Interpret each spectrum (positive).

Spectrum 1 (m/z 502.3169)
++++ (above 60% of base peak): m/z 133.102 [C10H13+]
+++ (25-60%): m/z 149.096 [C10H13O+]
++ (5-25%): m/z 89.060; 171.102 [C9H15O3+]; 121.065 [C8H9O+]; 153.091 [C9H13O2+]; 57.070 [C4H9+]; 189.113 [C9H17O4+]; 133.086; 111.081 [C7H11O+]
-> Tentatively CCCc1ccc(C2OC(C(O)CO)C3OC(c4ccc(CCC)cc4)OC(CCC)C3O2)cc1 (C29H40O6, [M+NH4]+). Elutes at 352 s.
Candidates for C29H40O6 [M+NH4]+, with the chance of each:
- 0.55 CCCc1ccc(C2OC(C(O)CO)C3OC(c4ccc(CCC)cc4)OC(CCC)C3O2)cc1
- 0.45 none of these

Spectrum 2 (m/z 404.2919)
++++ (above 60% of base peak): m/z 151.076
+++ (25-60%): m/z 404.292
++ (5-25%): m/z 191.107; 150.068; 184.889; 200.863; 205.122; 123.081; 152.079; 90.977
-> By mass alone: 151.076 C9H11O2+, 123.081 C8H11O+. Tentative formulas, best first: C23H38N3O3+ 0.36. Elutes at 377 s.

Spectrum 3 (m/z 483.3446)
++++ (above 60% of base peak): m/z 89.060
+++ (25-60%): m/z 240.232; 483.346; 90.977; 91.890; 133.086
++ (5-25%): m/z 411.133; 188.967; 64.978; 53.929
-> Best ion formula, uncertain: C24H52O7P+. Some main peaks are unassigned, so the spectrum may be mixed. Elutes at 407 s.

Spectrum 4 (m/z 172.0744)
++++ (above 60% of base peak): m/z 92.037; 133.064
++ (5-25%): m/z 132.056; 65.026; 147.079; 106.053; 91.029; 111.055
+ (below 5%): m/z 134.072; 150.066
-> By mass alone: 132.056 C7H6N3+. Elutes at 488 s.
